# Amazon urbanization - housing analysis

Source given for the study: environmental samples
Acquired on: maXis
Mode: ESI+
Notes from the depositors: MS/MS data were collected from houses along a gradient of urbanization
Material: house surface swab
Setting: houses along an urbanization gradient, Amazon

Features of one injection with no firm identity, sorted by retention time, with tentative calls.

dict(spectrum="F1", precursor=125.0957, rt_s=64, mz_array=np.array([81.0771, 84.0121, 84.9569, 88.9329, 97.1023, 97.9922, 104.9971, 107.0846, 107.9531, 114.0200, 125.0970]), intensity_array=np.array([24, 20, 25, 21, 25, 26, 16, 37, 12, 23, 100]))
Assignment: Losses from the precursor: H2O to 107.0846. Fragments: 107.0846 C8H11+, 97.1023 C7H13+. Tentative composition C8H13O+.

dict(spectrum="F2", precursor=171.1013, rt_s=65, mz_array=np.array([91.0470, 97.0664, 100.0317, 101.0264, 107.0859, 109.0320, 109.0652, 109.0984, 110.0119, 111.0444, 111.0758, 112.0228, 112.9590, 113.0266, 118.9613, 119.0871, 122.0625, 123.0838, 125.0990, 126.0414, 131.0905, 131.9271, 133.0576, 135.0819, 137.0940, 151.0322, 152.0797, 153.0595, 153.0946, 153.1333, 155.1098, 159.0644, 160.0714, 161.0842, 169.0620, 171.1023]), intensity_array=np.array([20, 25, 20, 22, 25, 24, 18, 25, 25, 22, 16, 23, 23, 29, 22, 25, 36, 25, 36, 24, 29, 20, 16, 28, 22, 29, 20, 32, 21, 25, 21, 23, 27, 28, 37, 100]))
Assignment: Losses from the precursor: CH2O2 + H2O to 107.0859. Peaks explained: 111.0444 C6H7O2+, 109.0652 C7H9O+, 107.0859 C8H11+. Tentative composition C9H15O3+. Some main peaks are unassigned, so the spectrum may be mixed.

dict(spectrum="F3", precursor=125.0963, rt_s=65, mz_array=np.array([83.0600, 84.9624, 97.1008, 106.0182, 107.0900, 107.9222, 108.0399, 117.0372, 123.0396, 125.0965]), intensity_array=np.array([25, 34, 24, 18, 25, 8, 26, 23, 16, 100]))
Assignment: Losses from the precursor: CO to 97.1008. Tentative composition C8H13O+. This scan alone may not settle the call.

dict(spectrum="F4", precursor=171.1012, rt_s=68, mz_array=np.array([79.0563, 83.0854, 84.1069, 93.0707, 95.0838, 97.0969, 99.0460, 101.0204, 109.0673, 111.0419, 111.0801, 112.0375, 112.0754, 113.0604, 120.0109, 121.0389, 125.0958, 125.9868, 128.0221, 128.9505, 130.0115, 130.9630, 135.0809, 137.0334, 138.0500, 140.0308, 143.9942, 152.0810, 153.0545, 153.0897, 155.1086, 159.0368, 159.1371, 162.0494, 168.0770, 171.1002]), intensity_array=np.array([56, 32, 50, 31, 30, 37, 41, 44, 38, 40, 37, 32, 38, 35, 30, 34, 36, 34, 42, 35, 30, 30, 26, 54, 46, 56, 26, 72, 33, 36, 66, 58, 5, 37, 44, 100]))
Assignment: Losses from the precursor: H2O to 153.0897, CH2O2 to 125.0958, C2H4O2 to 111.0801. Main product ions: 153.0897 C9H13O2+, 125.0958 C8H13O+, 111.0801 C7H11O+. Tentative composition C9H15O3+. Some main peaks are unassigned, so the spectrum may be mixed.

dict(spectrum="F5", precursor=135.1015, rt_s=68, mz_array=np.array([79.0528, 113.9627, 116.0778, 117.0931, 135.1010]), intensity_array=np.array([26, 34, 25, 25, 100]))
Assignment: Tentative composition C6H15O3+.

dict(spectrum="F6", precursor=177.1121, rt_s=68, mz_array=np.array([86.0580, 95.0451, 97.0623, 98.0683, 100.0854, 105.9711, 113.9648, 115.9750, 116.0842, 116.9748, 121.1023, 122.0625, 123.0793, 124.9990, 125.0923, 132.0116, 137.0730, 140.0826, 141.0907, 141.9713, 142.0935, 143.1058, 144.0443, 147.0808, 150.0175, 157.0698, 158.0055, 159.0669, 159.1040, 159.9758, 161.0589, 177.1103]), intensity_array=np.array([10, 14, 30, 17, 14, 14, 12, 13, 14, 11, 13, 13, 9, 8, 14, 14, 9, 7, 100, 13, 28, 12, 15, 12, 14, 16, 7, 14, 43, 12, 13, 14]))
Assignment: Losses from the precursor: 2 H2O to 141.0907. Assigned ions: 141.0907 C8H13O2+, 123.0793 C8H11O+. Tentative composition C8H17O4+. Some main peaks are unassigned, so the spectrum may be mixed.

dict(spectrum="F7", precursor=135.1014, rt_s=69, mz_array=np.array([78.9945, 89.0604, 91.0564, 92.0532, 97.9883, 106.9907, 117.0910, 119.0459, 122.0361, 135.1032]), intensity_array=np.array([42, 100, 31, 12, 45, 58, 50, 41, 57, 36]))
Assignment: Losses from the precursor: H2O to 117.0910, C2H6O to 89.0604. Fragment formulas: 117.0910 C6H13O2+, 89.0604 C4H9O2+. Tentative composition C6H15O3+.

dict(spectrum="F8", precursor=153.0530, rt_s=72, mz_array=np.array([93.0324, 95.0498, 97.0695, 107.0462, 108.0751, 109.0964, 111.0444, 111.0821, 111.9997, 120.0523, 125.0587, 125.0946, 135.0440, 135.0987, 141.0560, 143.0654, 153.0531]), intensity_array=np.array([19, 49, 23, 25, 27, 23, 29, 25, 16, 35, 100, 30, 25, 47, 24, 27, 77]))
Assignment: Losses from the precursor: CO to 125.0587, CH2O2 to 107.0462, C2H4O2 to 93.0324. Fragments: 125.0587 C7H9O2+, 111.0444 C6H7O2+, 95.0498 C6H7O+. Composition C8H9O3+; not identified further.

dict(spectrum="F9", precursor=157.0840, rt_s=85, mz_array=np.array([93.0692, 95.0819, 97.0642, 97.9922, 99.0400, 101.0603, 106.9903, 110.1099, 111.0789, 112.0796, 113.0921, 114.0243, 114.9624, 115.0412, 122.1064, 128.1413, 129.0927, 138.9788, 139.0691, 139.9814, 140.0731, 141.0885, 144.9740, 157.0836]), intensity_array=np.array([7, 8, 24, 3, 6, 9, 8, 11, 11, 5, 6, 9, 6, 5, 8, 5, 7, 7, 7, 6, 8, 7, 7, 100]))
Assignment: Losses from the precursor: CH2O2 to 111.0789. Composition C6H14NaO3+; not identified further. Another ion of the same compound would help confirm this.

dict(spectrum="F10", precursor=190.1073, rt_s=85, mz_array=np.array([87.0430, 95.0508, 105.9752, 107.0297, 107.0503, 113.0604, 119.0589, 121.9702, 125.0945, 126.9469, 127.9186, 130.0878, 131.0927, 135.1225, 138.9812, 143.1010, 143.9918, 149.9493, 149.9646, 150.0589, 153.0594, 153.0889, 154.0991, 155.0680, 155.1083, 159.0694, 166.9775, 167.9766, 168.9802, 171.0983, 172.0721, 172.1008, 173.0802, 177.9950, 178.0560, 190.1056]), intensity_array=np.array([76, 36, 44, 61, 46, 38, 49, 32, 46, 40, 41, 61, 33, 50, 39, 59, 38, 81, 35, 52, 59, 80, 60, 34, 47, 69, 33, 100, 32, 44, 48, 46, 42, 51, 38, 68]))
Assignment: Losses from the precursor: NH3 to 173.0802. Tentative composition C8H16NO4+. Some main peaks are unassigned, so the spectrum may be mixed.

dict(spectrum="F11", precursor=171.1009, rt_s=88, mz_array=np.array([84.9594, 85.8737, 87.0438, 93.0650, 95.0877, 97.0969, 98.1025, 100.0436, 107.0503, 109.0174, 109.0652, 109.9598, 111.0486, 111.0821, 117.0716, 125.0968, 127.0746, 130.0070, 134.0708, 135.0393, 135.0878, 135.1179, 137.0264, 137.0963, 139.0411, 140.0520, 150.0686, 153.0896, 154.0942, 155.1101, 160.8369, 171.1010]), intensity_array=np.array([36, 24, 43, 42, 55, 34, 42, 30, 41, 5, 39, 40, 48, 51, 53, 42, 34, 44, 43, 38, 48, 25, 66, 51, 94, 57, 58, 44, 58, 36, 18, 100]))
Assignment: Losses from the precursor: H2O to 153.0896. Tentative composition C9H15O3+. This scan alone may not settle the call. Some main peaks are unassigned, so the spectrum may be mixed.

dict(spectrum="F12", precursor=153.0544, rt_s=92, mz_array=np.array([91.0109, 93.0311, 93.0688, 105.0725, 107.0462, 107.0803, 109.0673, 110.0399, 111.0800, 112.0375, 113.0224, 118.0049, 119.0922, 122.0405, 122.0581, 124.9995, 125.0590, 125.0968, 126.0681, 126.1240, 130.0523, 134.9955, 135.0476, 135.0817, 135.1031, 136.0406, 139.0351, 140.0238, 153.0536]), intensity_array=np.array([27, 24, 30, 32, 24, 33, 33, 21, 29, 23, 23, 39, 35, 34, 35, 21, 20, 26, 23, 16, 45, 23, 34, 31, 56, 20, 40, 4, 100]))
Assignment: Losses from the precursor: CO to 125.0590. Assigned ions: 125.0590 C7H9O2+, 113.0224 C5H5O3+. Tentative composition C8H9O3+. Some main peaks are unassigned, so the spectrum may be mixed.

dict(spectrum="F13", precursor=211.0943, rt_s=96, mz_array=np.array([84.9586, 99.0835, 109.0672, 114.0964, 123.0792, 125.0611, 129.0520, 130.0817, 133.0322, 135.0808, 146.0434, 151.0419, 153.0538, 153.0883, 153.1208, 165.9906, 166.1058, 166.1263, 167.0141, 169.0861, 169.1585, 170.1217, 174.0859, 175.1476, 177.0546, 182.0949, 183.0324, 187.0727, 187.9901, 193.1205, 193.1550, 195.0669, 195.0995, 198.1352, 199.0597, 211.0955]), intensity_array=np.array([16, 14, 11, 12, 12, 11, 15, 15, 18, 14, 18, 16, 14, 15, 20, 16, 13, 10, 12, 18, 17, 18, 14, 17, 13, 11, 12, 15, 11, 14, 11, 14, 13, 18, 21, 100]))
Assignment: Tentative composition C9H16NaO4+. The call may need more than this one scan. Some main peaks are unassigned, so the spectrum may be mixed.

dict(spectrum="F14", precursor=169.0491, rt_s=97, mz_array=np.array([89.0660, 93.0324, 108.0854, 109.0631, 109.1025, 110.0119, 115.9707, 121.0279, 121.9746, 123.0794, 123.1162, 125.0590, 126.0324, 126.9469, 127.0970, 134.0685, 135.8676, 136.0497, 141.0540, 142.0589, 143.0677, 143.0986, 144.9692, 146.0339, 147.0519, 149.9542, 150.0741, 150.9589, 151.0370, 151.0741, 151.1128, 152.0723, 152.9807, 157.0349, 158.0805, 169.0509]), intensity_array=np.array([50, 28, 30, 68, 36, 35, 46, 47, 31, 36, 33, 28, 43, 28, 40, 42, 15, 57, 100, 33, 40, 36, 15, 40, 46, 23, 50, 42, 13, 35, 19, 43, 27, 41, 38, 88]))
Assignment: Losses from the precursor: H2O to 151.0370, CO to 141.0540, CO2 to 125.0590. Tentative composition C8H9O4+. Some main peaks are unassigned, so the spectrum may be mixed.

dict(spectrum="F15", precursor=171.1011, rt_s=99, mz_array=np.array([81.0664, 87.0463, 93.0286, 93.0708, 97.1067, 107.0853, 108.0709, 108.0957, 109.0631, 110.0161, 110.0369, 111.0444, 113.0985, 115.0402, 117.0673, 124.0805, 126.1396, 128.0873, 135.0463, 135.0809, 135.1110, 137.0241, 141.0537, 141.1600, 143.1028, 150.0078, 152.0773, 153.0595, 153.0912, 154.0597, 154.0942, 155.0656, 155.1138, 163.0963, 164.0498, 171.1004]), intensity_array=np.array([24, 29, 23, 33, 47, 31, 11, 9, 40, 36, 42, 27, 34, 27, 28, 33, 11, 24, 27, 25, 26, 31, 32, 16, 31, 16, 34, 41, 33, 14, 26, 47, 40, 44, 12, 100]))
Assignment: Losses from the precursor: H2O to 153.0912, CH2O2 + H2O to 107.0853. Peaks explained: 153.0912 C9H13O2+, 93.0708 C7H9+. Tentative composition C9H15O3+. Some main peaks are unassigned, so the spectrum may be mixed.

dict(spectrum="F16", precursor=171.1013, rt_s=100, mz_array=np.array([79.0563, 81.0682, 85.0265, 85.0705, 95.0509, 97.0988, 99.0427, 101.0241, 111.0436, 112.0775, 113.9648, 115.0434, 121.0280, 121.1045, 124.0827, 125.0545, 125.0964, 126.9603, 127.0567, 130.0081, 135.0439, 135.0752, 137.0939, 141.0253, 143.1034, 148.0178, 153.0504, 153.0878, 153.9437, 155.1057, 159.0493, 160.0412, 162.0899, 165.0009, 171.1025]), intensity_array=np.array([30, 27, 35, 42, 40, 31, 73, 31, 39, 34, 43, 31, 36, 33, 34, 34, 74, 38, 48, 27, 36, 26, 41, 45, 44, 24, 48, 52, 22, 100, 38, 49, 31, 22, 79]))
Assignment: Losses from the precursor: CH2O2 to 125.0964. Assigned ions: 125.0964 C8H13O+, 111.0436 C6H7O2+, 101.0241 C4H5O3+. Composition C9H15O3+; not identified further. Some main peaks are unassigned, so the spectrum may be mixed.
